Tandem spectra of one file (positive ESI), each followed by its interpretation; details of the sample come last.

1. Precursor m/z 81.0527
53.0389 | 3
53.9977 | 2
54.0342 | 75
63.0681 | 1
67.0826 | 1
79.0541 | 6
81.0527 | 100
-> Not annotated. Elutes at 16.2 min.

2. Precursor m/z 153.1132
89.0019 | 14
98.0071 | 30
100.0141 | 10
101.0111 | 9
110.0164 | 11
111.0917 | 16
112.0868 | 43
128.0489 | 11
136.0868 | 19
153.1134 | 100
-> Tentative composition C7H13N4+. Elutes at 16.0 min.

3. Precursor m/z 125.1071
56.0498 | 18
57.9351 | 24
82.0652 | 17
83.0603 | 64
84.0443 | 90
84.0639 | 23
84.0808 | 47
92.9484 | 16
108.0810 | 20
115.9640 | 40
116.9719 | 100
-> Tentative composition C7H13N2+. Elutes at 17.2 min.

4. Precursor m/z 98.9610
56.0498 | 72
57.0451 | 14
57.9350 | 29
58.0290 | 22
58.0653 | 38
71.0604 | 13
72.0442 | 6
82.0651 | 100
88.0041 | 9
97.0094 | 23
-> Unassigned. Elutes at 16.4 min.

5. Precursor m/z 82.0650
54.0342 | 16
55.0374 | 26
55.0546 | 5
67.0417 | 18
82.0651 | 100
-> Likely formula C5H7N ([M+H]+, ion C5H8N+). Elutes at 17.6 min.
Peaks:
82.0651: precursor
55.0546: C4H7+ (loss of HCN)
54.0342: C3H4N+ (loss of C2H4)

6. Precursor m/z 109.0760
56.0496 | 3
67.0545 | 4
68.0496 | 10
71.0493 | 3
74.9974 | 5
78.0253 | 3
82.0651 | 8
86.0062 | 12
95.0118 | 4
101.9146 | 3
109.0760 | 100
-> Composition C6H9N2+; not identified further. Elutes at 16.9 min.

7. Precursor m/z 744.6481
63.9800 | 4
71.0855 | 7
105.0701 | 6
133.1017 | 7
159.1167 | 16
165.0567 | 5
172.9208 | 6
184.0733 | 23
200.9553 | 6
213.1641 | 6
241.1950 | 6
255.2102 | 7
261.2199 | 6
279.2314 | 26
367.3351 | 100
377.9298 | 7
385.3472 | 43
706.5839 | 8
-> Formula candidates: C47H86NO5+, score 0.56. Top candidate: [M+NH4]+ of C47H82O5. If C47H86NO5+: assigned ions: 385.3472 C27H45O+, 367.3351 C27H43+, 279.2314 C18H31O2+, 255.2102 C19H27+, 241.1950 C18H25+, 213.1641 C16H21+, 159.1167 C12H15+, 133.1017 C10H13+, 105.0701 C8H9+, 71.0855 C5H11+. Elutes at 17.6 min.

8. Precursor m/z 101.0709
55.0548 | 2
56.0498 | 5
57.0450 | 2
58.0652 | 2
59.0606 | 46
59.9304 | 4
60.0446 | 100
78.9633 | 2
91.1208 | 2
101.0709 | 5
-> Tentative composition C4H9N2O+. Elutes at 17.0 min.
Peaks:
101.0709: precursor
60.0446: C2H6NO+ (loss of C2H3N)
59.0606: C2H7N2+ (loss of C2H2O)
56.0498: C3H6N+ (loss of CH3NO)

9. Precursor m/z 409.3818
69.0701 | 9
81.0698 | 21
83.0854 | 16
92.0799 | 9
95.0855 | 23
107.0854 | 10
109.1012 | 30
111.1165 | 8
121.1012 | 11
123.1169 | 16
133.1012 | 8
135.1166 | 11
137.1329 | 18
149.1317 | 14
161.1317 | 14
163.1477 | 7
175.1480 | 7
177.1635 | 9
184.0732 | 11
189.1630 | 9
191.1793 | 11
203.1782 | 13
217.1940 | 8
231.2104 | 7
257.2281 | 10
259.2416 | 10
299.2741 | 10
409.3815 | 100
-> Formula candidates: C30H49+, score 0.26. By mass alone: 163.1477 C12H19+, 137.1329 C10H17+, 135.1166 C10H15+, 133.1012 C10H13+, 123.1169 C9H15+, 121.1012 C9H13+, 111.1165 C8H15+, 109.1012 C8H13+, 107.0854 C8H11+, 95.0855 C7H11+, 83.0854 C6H11+, 81.0698 C6H9+, 69.0701 C5H9+. Elutes at 15.9 min.

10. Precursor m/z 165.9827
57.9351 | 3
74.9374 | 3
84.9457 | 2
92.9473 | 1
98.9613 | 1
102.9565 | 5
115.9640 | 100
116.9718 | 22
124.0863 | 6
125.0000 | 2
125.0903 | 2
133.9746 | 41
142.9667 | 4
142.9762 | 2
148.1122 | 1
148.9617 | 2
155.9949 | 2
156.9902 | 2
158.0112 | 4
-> Reads as inorganic or metal-containing ion. Elutes at 16.4 min.

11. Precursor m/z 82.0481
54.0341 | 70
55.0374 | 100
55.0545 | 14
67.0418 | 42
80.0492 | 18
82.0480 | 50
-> Composition C4H5N2+; not identified further. The selected precursor is its M+1 isotope peak. Elutes at 16.0 min.

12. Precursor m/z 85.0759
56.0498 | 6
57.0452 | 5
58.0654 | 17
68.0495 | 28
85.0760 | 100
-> Likely formula C4H8N2 ([M+H]+, ion C4H9N2+). Elutes at 16.9 min.
Peaks:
85.0760: precursor
68.0495: C4H6N+ (loss of NH3)
58.0654: C3H8N+ (loss of HCN)
57.0452: C2H5N2+ (loss of C2H4)
56.0498: C3H6N+ (loss of CH3N)
Chance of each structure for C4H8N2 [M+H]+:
4-aminobutanenitrile, N#CCCCN: 0.11
2-methylpropane-1,3-diimine, CC(C=N)C=N: 0.04
something else: 0.85

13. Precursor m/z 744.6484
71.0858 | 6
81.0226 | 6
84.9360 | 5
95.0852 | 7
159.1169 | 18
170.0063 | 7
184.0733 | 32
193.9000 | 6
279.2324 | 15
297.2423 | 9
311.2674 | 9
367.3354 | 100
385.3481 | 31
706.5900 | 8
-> By mass alone: 159.1169 C12H15+, 95.0852 C7H11+, 71.0858 C5H11+. Elutes at 16.3 min.

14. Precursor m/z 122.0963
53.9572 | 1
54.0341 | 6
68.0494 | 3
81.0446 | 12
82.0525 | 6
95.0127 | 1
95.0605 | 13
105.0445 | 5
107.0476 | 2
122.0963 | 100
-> Likely formula C8H11N ([M+H]+, ion C8H12N+). Elutes at 17.5 min.

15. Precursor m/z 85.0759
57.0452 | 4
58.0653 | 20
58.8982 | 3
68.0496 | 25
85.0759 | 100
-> Composition C4H9N2+; not identified further. A better scan would help confirm this. Elutes at 15.8 min.
Peaks:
85.0759: precursor
68.0496: C4H6N+ (loss of NH3)
58.0653: C3H8N+ (loss of HCN)
57.0452: C2H5N2+ (loss of C2H4)
Chance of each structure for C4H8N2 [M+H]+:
4-aminobutanenitrile, N#CCCCN: 0.10
2-methylpropane-1,3-diimine, CC(C=N)C=N: 0.03
something else: 0.87

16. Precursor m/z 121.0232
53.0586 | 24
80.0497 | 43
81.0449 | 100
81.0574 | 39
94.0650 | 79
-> Unknown. Elutes at 17.4 min.

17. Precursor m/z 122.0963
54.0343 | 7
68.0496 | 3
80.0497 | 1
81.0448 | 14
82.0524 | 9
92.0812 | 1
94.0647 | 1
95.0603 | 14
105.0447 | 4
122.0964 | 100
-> Likely formula C8H11N ([M+H]+, ion C8H12N+). Elutes at 16.8 min.

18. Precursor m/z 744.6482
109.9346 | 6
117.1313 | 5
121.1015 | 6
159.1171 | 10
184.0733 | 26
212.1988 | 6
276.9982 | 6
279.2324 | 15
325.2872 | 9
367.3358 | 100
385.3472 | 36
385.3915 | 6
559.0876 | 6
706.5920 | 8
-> Formula candidates: C47H86NO5+, score 0.54. Top candidate: [M+NH4]+ of C47H82O5. If C47H86NO5+: assigned ions: 385.3472 C27H45O+, 367.3358 C27H43+, 279.2324 C18H31O2+, 159.1171 C12H15+, 121.1015 C9H13+. Elutes at 17.1 min.

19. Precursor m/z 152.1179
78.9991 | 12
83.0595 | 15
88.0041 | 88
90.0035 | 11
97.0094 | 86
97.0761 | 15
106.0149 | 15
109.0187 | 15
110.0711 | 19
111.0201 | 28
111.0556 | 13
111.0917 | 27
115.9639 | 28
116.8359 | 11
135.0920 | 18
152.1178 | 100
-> Tentative composition C8H14N3+. The call may need more than this one scan. Much of the strong signal is not assigned to this ion. Elutes at 17.2 min.

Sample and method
Species: Homo sapiens
Sample: extract: lyophilized; material: stool; method: LC-MS/MS positive, data-dependent MS2 setting IE1; treatment: omnivore diet
Study: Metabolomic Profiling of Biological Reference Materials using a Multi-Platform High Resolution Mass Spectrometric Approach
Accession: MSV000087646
